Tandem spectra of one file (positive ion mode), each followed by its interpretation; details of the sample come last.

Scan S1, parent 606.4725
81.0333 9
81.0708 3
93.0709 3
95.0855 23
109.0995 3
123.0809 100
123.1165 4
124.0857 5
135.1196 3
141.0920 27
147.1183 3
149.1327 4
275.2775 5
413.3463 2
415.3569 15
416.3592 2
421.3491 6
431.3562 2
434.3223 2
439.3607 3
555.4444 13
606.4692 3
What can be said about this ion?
Fragments with one fitting formula: 141.0920 C8H13O2+, 95.0855 C7H11+. Formula: undetermined. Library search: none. tR 983 s.

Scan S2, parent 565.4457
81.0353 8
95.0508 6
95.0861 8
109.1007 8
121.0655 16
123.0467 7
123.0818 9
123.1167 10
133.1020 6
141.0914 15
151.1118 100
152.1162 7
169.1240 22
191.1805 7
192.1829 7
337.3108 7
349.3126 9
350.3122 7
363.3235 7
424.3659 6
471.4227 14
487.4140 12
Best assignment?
Fragments with one fitting formula: 169.1240 C10H17O2+, 123.0818 C8H11O+, 95.0861 C7H11+. Formula: undetermined. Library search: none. tR 984 s.

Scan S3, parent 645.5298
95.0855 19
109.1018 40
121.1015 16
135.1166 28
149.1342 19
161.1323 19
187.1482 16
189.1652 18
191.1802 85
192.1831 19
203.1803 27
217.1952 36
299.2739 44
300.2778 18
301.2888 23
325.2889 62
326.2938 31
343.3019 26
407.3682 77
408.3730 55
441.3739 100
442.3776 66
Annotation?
C40H70NO5+; most likely C40H66O5 as [M+NH4]+. No structure assigned. What was isolated is the M+1 isotope of that ion. tR 985 s.

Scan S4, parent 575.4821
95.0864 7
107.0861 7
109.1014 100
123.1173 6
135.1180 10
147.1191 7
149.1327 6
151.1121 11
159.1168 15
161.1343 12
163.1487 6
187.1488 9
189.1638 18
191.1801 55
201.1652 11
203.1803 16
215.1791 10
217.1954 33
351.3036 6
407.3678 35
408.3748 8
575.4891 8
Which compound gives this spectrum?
Ion formula probably C40H63O2+. tR 986 s.
Peaks:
- 95.0864 C7H11+
- 107.0861 C8H11+
- 109.1014 C8H13+
- 151.1121 C10H15O+
- 187.1488 C14H19+
- 189.1638 C14H21+
- 191.1801 C14H23+
- 201.1652 C15H21+
- 203.1803 C15H23+
- 215.1791 C16H23+
- 217.1954 C16H25+
- 351.3036 C26H39+
- 407.3678 C30H47+ (C10H16O2 lost)
- 575.4891 precursor

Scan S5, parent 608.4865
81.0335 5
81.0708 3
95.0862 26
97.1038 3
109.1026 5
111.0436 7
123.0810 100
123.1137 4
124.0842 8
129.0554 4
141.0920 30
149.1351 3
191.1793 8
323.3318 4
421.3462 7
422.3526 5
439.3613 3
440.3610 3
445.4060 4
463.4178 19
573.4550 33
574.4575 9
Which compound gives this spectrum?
Ion formula probably C36H66NO6+. This scan alone may not settle the call. tR 988 s.
Peaks:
- 81.0335 C5H5O+
- 95.0862 C7H11+
- 109.1026 C8H13+
- 111.0436 C6H7O2+
- 123.0810 C8H11O+
- 141.0920 C8H13O2+
- 191.1793 C14H23+
- 463.4178 C30H55O3+ (C6H11NO3 lost)
- 573.4550 C36H61O5+ (H2O + NH3 lost)

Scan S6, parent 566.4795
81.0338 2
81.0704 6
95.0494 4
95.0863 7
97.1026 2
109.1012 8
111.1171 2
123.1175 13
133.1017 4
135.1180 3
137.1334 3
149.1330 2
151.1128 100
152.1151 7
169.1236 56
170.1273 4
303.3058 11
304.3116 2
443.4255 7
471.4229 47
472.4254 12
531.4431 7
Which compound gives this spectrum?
Ion formula probably C34H64NO5+. tR 990 s.
Peaks:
- 81.0704 C6H9+
- 95.0494 C6H7O+
- 95.0863 C7H11+
- 109.1012 C8H13+
- 151.1128 C10H15O+
- 169.1236 C10H17O2+
- 303.3058 C22H39+
- 443.4255 C31H55O+ (C3H9NO4 lost)
- 471.4229 C32H55O2+ (C2H9NO3 lost)
- 531.4431 C34H59O4+ (H2O + NH3 lost)

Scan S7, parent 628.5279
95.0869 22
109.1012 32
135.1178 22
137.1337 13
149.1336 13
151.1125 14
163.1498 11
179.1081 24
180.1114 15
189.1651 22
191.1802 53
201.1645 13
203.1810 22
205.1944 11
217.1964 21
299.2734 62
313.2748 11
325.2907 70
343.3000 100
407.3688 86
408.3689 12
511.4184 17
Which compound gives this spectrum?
Fragments with one fitting formula: 137.1337 C10H17+, 109.1012 C8H13+, 95.0869 C7H11+. Tentative formulas, best first: C40H70NO4+ (93% of fragment height). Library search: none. tR 993 s.

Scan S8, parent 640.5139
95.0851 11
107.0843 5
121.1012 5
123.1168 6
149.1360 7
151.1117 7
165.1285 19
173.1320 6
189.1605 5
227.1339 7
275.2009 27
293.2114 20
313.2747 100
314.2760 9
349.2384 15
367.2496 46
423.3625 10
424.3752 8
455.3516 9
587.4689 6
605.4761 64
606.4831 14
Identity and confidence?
Ion formula probably C37H70NO7+. This scan alone may not settle the call. tR 993 s.
Peaks:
- 95.0851 C7H11+
- 151.1117 C10H15O+
- 165.1285 C11H17O+
- 275.2009 C18H27O2+
- 293.2114 C18H29O3+
- 313.2747 C19H37O3+
- 349.2384 C21H33O4+
- 367.2496 C21H35O5+
- 587.4689 C37H63O5+ (2 H2O + NH3 lost)
- 605.4761 C37H65O6+ (H2O + NH3 lost)

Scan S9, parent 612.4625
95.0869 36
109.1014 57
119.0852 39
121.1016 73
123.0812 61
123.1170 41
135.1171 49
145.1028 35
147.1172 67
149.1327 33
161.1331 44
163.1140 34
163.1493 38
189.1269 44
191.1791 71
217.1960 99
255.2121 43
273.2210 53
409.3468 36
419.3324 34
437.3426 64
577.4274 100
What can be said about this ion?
Losses from the precursor: H2O + NH3 to 577.4274. Tentative formulas, best first: C38H62NO5+ (100% of fragment height); C31H67NO8P+ (100% of fragment height). The first would be C38H58O5 as [M+NH4]+. Under C38H62NO5+: fragments: 577.4274 C38H57O4+, 437.3426 C30H45O2+, 419.3324 C30H43O+, 409.3468 C29H45O+, 273.2210 C19H29O+, 255.2121 C19H27+, 217.1960 C16H25+, 191.1791 C14H23+, 189.1269 C13H17O+, 145.1028 C11H13+, 123.0812 C8H11O+, 119.0852 C9H11+, 109.1014 C8H13+, 95.0869 C7H11+. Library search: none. tR 994 s.

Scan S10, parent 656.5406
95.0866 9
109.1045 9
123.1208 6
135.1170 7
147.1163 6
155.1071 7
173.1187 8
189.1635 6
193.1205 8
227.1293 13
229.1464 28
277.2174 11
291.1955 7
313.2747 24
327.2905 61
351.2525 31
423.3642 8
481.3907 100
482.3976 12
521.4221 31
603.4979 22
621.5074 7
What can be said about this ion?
Fragments with one fitting formula: 173.1187 C9H17O3+, 95.0866 C7H11+. Formula: undetermined. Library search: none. tR 995 s.

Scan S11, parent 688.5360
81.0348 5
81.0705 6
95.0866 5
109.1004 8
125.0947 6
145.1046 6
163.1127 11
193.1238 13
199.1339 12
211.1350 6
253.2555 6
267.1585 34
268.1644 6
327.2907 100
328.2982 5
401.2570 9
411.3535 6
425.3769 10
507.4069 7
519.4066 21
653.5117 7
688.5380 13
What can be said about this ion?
Fragments with one fitting formula: 163.1127 C11H15O+, 95.0866 C7H11+, 81.0705 C6H9+, 81.0348 C5H5O+. Formula: undetermined. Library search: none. tR 996 s.

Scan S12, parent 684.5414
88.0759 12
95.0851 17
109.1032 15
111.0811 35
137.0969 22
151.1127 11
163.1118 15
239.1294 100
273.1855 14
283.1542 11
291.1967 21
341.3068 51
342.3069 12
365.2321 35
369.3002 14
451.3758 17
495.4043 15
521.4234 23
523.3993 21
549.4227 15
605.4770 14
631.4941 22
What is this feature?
Ion formula probably C39H74NO8+. tR 996 s.
Peaks:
- 95.0851 C7H11+
- 111.0811 C7H11O+
- 137.0969 C9H13O+
- 151.1127 C10H15O+
- 163.1118 C11H15O+
- 239.1294 C13H19O4+
- 273.1855 C18H25O2+
- 283.1542 C15H23O5+
- 291.1967 C18H27O3+
- 341.3068 C21H41O3+
- 365.2321 C21H33O5+
- 369.3002 C22H41O4+
- 495.4043 C30H55O5+ (C9H19NO3 lost)
- 521.4234 C32H57O5+ (C7H17NO3 lost)
- 523.3993 C31H55O6+ (C8H19NO2 lost)
- 605.4770 C37H65O6+ (C2H9NO2 lost)
- 631.4941 C39H67O6+ (2 H2O + NH3 lost)

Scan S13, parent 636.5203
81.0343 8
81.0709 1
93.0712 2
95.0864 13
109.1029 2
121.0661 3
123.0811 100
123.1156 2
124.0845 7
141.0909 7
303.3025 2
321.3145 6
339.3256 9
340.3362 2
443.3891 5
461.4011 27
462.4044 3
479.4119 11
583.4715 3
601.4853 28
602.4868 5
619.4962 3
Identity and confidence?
C38H70NO6+; most likely C38H66O6 as [M+NH4]+. No structure assigned. tR 997 s.
Peaks:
- 81.0343 C5H5O+
- 95.0864 C7H11+
- 123.0811 C8H11O+
- 141.0909 C8H13O2+
- 321.3145 C22H41O+
- 339.3256 C22H43O2+
- 443.3891 C30H51O2+ (C8H19NO4 lost)
- 461.4011 C30H53O3+ (C8H17NO3 lost)
- 479.4119 C30H55O4+ (C8H15NO2 lost)
- 601.4853 C38H65O5+ (H2O + NH3 lost)

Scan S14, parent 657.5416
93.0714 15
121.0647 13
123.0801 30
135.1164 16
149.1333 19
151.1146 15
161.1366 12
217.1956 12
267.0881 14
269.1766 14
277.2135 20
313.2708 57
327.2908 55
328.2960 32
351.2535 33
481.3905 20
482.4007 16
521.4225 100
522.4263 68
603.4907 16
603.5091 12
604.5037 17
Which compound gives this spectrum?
Losses from the precursor: 3 H2O to 603.5091. Formula: undetermined. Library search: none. tR 997 s.

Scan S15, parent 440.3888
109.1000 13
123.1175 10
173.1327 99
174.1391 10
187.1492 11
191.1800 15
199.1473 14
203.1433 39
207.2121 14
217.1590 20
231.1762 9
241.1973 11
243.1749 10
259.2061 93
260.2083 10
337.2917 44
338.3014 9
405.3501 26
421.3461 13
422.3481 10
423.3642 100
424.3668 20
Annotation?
Ion formula probably C30H50NO+. tR 998 s.
Peaks:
- 173.1327 C13H17+
- 187.1492 C14H19+
- 191.1800 C14H23+
- 203.1433 C14H19O+
- 207.2121 C15H27+
- 217.1590 C15H21O+
- 231.1762 C16H23O+
- 241.1973 C18H25+ (C12H25NO lost)
- 243.1749 C17H23O+ (C13H27N lost)
- 259.2061 C18H27O+ (C12H23N lost)
- 337.2917 C25H37+ (C5H13NO lost)
- 423.3642 C30H47O+ (NH3 lost)

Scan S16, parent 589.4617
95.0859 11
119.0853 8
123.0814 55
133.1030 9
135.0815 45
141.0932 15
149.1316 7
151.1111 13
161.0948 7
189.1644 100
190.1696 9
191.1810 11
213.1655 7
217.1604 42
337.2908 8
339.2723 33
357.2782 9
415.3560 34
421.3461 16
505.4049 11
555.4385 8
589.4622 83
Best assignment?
Ion formula probably C40H61O3+. This scan alone may not settle the call. tR 1000 s.
Peaks:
- 95.0859 C7H11+
- 119.0853 C9H11+
- 123.0814 C8H11O+
- 135.0815 C9H11O+
- 189.1644 C14H21+
- 191.1810 C14H23+
- 213.1655 C16H21+
- 217.1604 C15H21O+
- 337.2908 C25H37+
- 357.2782 C24H37O2+
- 415.3560 C28H47O2+ (C12H14O lost)
- 421.3461 C30H45O+ (C10H16O2 lost)
- 505.4049 C35H53O2+ (C5H8O lost)
- 589.4622 precursor

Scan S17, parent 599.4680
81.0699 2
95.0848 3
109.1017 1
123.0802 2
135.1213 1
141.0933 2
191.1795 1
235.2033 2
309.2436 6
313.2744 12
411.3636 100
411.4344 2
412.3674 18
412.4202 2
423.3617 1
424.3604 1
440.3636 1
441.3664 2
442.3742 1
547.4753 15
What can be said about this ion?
C38H63O5+; most likely C38H62O5 as [M+H]+. No structure assigned. tR 1001 s.
Peaks:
- 309.2436 C19H33O3+
- 313.2744 C19H37O3+
- 411.3636 C29H47O+ (C9H16O4 lost)
Ranked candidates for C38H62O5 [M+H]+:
- CCC(CCC(C)C1CCC2C3C(=O)C=C4CC(OC(=O)CCCCCCCC(=O)O)CCC4(C)C3CCC12C)C(C)C (in silico) 0.13
- CCCCCCCCCCCCC=CC12C(=O)OC3(C)OC4(C)OC(=O)C(=CC1CCCCCCCCCCCC)C4C32 0.06
- none of these 0.81

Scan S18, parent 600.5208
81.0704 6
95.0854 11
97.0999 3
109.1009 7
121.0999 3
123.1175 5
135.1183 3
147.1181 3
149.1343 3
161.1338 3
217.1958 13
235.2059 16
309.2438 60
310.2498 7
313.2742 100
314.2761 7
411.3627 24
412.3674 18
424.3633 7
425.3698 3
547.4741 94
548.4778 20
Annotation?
Ion formula probably C35H70NO6+. tR 1003 s.
Peaks:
- 81.0704 C6H9+
- 95.0854 C7H11+
- 109.1009 C8H13+
- 217.1958 C16H25+
- 235.2059 C16H27O+
- 309.2438 C19H33O3+
- 313.2742 C19H37O3+
- 547.4741 C35H63O4+ (2 H2O + NH3 lost)

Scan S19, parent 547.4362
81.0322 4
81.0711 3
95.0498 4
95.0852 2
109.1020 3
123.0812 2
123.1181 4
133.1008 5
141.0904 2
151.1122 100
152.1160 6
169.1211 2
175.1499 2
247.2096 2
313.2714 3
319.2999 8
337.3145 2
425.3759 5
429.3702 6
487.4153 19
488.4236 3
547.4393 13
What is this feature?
C34H59O5+; most likely C34H58O5 as [M+H]+. No structure assigned. tR 1003 s.
Peaks:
- 95.0498 C6H7O+
- 151.1122 C10H15O+
- 319.2999 C22H39O+
- 487.4153 C32H55O3+ (C2H4O2 lost)
- 547.4393 precursor

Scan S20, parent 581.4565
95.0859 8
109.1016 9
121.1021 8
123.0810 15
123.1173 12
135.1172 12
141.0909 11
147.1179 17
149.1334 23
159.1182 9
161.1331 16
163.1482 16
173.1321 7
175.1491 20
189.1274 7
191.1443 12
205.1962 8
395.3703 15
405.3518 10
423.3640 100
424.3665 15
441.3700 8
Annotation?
Ion formula probably C38H61O4+. tR 1004 s.
Peaks:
- 95.0859 C7H11+
- 109.1016 C8H13+
- 123.0810 C8H11O+
- 141.0909 C8H13O2+
- 173.1321 C13H17+
- 189.1274 C13H17O+
- 191.1443 C13H19O+
- 205.1962 C15H25+
- 395.3703 C29H47+ (C9H14O4 lost)
- 405.3518 C30H45+ (C8H16O4 lost)
- 423.3640 C30H47O+ (C8H14O3 lost)

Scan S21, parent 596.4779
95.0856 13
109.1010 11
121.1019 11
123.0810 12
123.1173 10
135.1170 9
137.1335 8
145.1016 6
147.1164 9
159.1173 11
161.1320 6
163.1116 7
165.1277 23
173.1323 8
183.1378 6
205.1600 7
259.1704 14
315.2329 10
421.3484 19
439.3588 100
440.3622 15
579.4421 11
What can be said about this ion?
Fragments with one fitting formula: 145.1016 C11H13+, 137.1335 C10H17+, 109.1010 C8H13+, 95.0856 C7H11+. Formula: undetermined. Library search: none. tR 1006 s.

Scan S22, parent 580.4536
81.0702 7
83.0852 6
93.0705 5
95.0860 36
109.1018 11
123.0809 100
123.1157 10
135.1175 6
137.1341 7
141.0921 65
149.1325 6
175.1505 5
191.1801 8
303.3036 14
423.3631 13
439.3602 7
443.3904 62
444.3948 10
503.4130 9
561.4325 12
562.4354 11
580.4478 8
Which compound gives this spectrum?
Ion formula probably C32H63NNaO6+. Another ion of the same compound would help confirm this. tR 1009 s.
Peaks:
- 81.0702 C6H9+
- 83.0852 C6H11+
- 93.0705 C7H9+
- 95.0860 C7H11+
- 109.1018 C8H13+
- 123.0809 C8H11O+
- 137.1341 C10H17+
- 141.0921 C8H13O2+
- 191.1801 C14H23+
- 423.3631 C30H47O+ (C2H16NNaO5 lost)
- 439.3602 C30H47O2+ (C2H16NNaO4 lost)
- 503.4130 C32H55O4+ (H8NNaO2 lost)

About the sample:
Source given for the study: eudicotyledons
Acquired on: Maxis II q-TOF
Study design: Untargeted LC-MS/MS profiling of various Euphorbia species and plant parts (stems, trunks, pools) with QC and solvent blank runs. The design compares species, with no intervention.
Preparation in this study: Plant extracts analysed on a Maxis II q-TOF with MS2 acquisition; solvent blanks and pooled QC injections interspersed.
Dataset: Various plant parts
